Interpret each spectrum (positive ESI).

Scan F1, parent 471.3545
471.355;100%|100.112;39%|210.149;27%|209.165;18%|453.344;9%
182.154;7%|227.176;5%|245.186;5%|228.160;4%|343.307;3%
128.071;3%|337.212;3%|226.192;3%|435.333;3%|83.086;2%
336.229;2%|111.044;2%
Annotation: [M+H]+ of C24H46N4O5; a weak lead is NCCCCCCNC(=O)CCCCC(=O)NCCCCCCNC(=O)CCCCC(=O)O or something close to it. Estimated probability 0.52. Observed at 222 s.
Peak assignments: 471.355 precursor; 453.344 C24H45N4O4+; 435.333 C24H43N4O3+; 343.307 C18H39N4O2+; 245.186 C12H25N2O3+; 228.160 C12H22NO3+; 227.176 C12H23N2O2+; 226.192 C12H24N3O+; 210.149 C12H20NO2+; 209.165 C12H21N2O+; 182.154 C11H20NO+; 128.071 C6H10NO2+; 111.044 C6H7O2+; 100.112 C6H14N+; 83.086 C6H11+
Possible structures for C24H46N4O5 [M+H]+ (probability): NCCCCCCNC(=O)CCCCC(=O)NCCCCCCNC(=O)CCCCC(=O)O 40%; none of these 60%

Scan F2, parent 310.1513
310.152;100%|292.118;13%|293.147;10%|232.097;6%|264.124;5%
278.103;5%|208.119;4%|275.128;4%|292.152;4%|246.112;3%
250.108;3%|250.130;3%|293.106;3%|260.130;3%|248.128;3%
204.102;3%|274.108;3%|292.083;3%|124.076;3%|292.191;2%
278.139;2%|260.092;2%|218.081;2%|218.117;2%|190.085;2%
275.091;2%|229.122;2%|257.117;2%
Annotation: Neutral losses: C2H4O2 to 250.130. By mass alone: 124.076 C7H10NO+. Observed at 227 s.

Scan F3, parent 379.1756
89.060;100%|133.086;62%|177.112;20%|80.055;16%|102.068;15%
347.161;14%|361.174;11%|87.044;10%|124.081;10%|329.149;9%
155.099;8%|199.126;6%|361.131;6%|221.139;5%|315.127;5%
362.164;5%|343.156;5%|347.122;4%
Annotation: Ion C20H27O7+, likely [M+H]+ of C20H26O7; structure open. Estimated probability 0.90. Observed at 286 s.
Peak assignments: 221.139 C10H21O5+; 177.112 C8H17O4+; 133.086 C6H13O3+; 89.060 C4H9O2+; 87.044 C4H7O2+

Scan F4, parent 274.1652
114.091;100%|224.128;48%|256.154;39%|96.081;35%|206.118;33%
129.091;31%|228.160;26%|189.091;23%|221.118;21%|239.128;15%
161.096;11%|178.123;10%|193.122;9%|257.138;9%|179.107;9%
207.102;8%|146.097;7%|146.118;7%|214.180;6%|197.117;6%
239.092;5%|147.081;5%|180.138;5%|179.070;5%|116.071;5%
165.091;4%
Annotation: [M+H]+ of C13H23NO5; best candidate, uncertain: 6-[(6-methoxy-6-oxohexyl)amino]-6-oxohexanoic acid, COC(=O)CCCCCNC(=O)CCCCC(=O)O. Class: Fatty Acyls. Estimated probability 0.64. Observed at 287 s.
Peak assignments: 257.138 C13H21O5+; 256.154 C13H22NO4+; 239.128 C13H19O4+; 228.160 C12H22NO3+; 224.128 C12H18NO3+; 221.118 C13H17O3+; 207.102 C12H15O3+; 206.118 C12H16NO2+; 197.117 C11H17O3+; 193.122 C12H17O2+; 189.091 C12H13O2+; 180.138 C11H18NO+; 179.107 C11H15O2+; 179.070 C10H11O3+; 178.123 C11H16NO+; 165.091 C10H13O2+; 161.096 C11H13O+; 147.081 C10H11O+; 146.118 C7H16NO2+; 146.097 C10H12N+; 129.091 C7H13O2+; 116.071 C5H10NO2+; 114.091 C6H12NO+; 96.081 C6H10N+
Possible structures for C13H23NO5 [M+H]+ (probability): 6-[(6-methoxy-6-oxohexyl)amino]-6-oxohexanoic acid, COC(=O)CCCCCNC(=O)CCCCC(=O)O 64%; none of these 36%

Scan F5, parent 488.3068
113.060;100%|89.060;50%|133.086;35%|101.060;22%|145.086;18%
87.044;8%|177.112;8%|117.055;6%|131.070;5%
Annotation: [M+NH4]+ of C21H42O11; a weak lead is CCOC(=O)CCOCCOCCOCCOCCOCCOCCOCCOCCO or something close to it. Estimated probability 0.50. Observed at 312 s.
Peak assignments: 177.112 C8H17O4+; 145.086 C7H13O3+; 133.086 C6H13O3+; 131.070 C6H11O3+; 117.055 C5H9O3+; 113.060 C6H9O2+; 101.060 C5H9O2+; 89.060 C4H9O2+; 87.044 C4H7O2+
Possible structures for C21H42O11 [M+NH4]+ (probability): CCOC(=O)CCOCCOCCOCCOCCOCCOCCOCCOCCO 27%; none of these 73%

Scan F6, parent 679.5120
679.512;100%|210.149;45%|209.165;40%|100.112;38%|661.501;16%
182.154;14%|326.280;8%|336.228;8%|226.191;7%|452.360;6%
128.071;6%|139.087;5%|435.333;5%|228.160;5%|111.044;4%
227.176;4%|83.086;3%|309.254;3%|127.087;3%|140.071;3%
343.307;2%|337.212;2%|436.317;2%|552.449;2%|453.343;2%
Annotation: [M+H]+ of C36H66N6O6; a weak lead is O=C1CCCCC(=O)NCCCCCCNC(=O)CCCCC(=O)NCCCCCCNC(=O)CCCCC(=O)NCCCCCCN1 or something close to it. Estimated probability 0.51. Observed at 314 s.
Peak assignments: 679.512 precursor; 661.501 C36H65N6O5+; 552.449 C30H58N5O4+; 453.343 C24H45N4O4+; 452.360 C24H46N5O3+; 436.317 C24H42N3O4+; 435.333 C24H43N4O3+; 343.307 C18H39N4O2+; 337.212 C18H29N2O4+; 336.228 C18H30N3O3+; 326.280 C18H36N3O2+; 309.254 C18H33N2O2+; 228.160 C12H22NO3+; 227.176 C12H23N2O2+; 226.191 C12H24N3O+; 210.149 C12H20NO2+; 209.165 C12H21N2O+; 182.154 C11H20NO+; 140.071 C7H10NO2+; 139.087 C7H11N2O+; 128.071 C6H10NO2+; 127.087 C6H11N2O+; 111.044 C6H7O2+; 100.112 C6H14N+; 83.086 C6H11+
Possible structures for C36H66N6O6 [M+H]+ (probability): O=C1CCCCC(=O)NCCCCCCNC(=O)CCCCC(=O)NCCCCCCNC(=O)CCCCC(=O)NCCCCCCN1 35%; none of these 65%

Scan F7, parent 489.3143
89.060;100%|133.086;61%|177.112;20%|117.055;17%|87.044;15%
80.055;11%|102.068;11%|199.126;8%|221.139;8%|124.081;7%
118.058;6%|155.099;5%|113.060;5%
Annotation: By mass alone: 133.086 C6H13O3+, 117.055 C5H9O3+, 89.060 C4H9O2+, 87.044 C4H7O2+. Often a marker: 133.086 (polyethylene glycol unit), 89.060 (polyethylene glycol unit); isomers are possible. Observed at 315 s.

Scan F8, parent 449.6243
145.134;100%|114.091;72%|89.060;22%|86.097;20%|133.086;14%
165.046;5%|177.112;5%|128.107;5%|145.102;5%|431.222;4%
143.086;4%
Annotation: By mass alone: 145.134 C7H17N2O+, 133.086 C6H13O3+, 128.107 C7H14NO+, 114.091 C6H12NO+, 89.060 C4H9O2+, 86.097 C5H12N+. Often a marker: 89.060 (polyethylene glycol unit), 86.097 (leucine or isoleucine immonium); isomers are possible. Observed at 349 s.

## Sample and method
Source given for the study: Ocean Environmental Samples
Acquired on: Q Exactive
Study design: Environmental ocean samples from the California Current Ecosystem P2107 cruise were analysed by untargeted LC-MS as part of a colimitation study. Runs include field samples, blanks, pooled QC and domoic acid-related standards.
Sample metadata: method: Q Exactive
Data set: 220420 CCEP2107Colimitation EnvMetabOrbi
